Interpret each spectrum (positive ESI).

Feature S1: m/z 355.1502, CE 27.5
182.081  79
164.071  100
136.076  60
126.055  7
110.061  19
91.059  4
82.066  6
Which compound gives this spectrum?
Ranked ion formulas (unconfirmed): C16H23N2O7+ (72% of fragment height). If right, neutral C16H22N2O7, [M+H]+. Under C16H23N2O7+: fragment formulas: 182.081 C9H12NO3+, 164.071 C9H10NO2+, 136.076 C8H10NO+, 126.055 C6H8NO2+, 110.061 C6H8NO+, 82.066 C5H8N+. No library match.

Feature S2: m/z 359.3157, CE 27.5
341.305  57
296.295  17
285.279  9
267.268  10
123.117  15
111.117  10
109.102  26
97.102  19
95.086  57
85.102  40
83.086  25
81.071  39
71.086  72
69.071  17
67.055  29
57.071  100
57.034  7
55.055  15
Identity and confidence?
Probably MG 18:0, C21H42O4, as [M+H]+.
Peak formulas, by exact mass: m/z 55.055 C4H7+; m/z 57.034 C3H5O+; m/z 57.071 C4H9+; m/z 67.055 C5H7+; m/z 69.071 C5H9+; m/z 71.086 C5H11+; m/z 81.071 C6H9+; m/z 83.086 C6H11+; m/z 85.102 C6H13+; m/z 95.086 C7H11+; m/z 97.102 C7H13+; m/z 109.102 C8H13+; m/z 111.117 C8H15+; m/z 123.117 C9H15+; m/z 285.279 C18H37O2+ loss of C3H6O2; m/z 341.305 C21H41O3+ loss of H2O

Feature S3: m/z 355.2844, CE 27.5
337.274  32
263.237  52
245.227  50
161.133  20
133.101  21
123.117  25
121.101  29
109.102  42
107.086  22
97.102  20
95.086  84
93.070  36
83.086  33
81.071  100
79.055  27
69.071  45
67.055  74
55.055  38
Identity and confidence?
Ion C21H39O4+, likely [M+H]+ of C21H38O4; structure open.
Peak formulas, by exact mass: m/z 55.055 C4H7+; m/z 67.055 C5H7+; m/z 69.071 C5H9+; m/z 79.055 C6H7+; m/z 81.071 C6H9+; m/z 83.086 C6H11+; m/z 93.070 C7H9+; m/z 95.086 C7H11+; m/z 97.102 C7H13+; m/z 107.086 C8H11+; m/z 109.102 C8H13+; m/z 121.101 C9H13+; m/z 123.117 C9H15+; m/z 133.101 C10H13+; m/z 161.133 C12H17+ loss of C9H22O4; m/z 245.227 C18H29+ loss of C3H10O4; m/z 263.237 C18H31O+ loss of C3H8O3; m/z 337.274 C21H37O3+ loss of H2O

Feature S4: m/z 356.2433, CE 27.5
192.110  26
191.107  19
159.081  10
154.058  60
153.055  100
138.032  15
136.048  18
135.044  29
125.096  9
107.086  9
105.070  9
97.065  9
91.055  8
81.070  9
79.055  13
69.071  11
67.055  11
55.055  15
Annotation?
Best ion formula, uncertain: C19H34NO5+.
Peak formulas, by exact mass: m/z 55.055 C4H7+; m/z 67.055 C5H7+; m/z 69.071 C5H9+; m/z 79.055 C6H7+; m/z 81.070 C6H9+; m/z 91.055 C7H7+; m/z 97.065 C6H9O+; m/z 105.070 C8H9+; m/z 107.086 C8H11+; m/z 125.096 C8H13O+; m/z 135.044 C8H7O2+; m/z 138.032 C7H6O3+•; m/z 153.055 C8H9O3+; m/z 159.081 C11H11O+ loss of C8H23NO4; m/z 191.107 C12H15O2+ loss of C7H19NO3

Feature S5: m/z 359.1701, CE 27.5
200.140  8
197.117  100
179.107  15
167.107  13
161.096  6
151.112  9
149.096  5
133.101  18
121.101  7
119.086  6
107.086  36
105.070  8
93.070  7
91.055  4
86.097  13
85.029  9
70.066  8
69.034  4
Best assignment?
Neutral losses: C6H10O5 to 197.117, C6H12O6 to 179.107. Small ions: 151.112 C10H15O+, 133.101 C10H13+, 121.101 C9H13+, 119.086 C9H11+, 107.086 C8H11+, 105.070 C8H9+, 93.070 C7H9+, 86.097 C5H12N+, 85.029 C4H5O2+. No formula scored well. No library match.

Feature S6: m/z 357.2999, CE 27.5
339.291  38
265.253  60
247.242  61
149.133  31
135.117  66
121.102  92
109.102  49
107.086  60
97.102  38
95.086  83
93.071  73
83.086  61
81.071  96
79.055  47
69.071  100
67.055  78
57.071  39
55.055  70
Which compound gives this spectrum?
A weak lead: MG 18:1, C21H40O4, [M+H]+.
Peak formulas, by exact mass: m/z 55.055 C4H7+; m/z 57.071 C4H9+; m/z 67.055 C5H7+; m/z 69.071 C5H9+; m/z 79.055 C6H7+; m/z 81.071 C6H9+; m/z 83.086 C6H11+; m/z 93.071 C7H9+; m/z 95.086 C7H11+; m/z 97.102 C7H13+; m/z 107.086 C8H11+; m/z 109.102 C8H13+; m/z 121.102 C9H13+; m/z 135.117 C10H15+; m/z 149.133 C11H17+; m/z 247.242 C18H31+ loss of C3H10O4; m/z 265.253 C18H33O+ loss of C3H8O3; m/z 339.291 C21H39O3+ loss of H2O

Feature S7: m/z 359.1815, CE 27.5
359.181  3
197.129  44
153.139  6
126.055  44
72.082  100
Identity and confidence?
Neutral losses: C6H10O5 to 197.129. Small ions: 153.139 C9H17N2+, 126.055 C6H8NO2+. No formula scored well. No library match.

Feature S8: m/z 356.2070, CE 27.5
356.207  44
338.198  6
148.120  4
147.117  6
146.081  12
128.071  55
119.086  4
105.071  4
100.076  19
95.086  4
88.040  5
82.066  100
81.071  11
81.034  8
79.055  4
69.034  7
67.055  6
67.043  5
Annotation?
Ion C18H30NO6+, likely [M+H]+ of C18H29NO6; structure open.
Peak formulas, by exact mass: m/z 67.055 C5H7+; m/z 69.034 C4H5O+; m/z 81.034 C5H5O+; m/z 81.071 C6H9+; m/z 82.066 C5H8N+; m/z 88.040 C3H6NO2+; m/z 100.076 C5H10NO+; m/z 105.071 C8H9+; m/z 128.071 C6H10NO2+; m/z 146.081 C6H12NO3+; m/z 147.117 C11H15+; m/z 338.198 C18H28NO5+ loss of H2O; m/z 356.207 precursor

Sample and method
Source given for the study: Pterocarpus macrocarpus
MS platform: Q Exactive
Data set: Reference metabolome of Pterocarpus macrocarpus, several tissues, redundant spectra removed
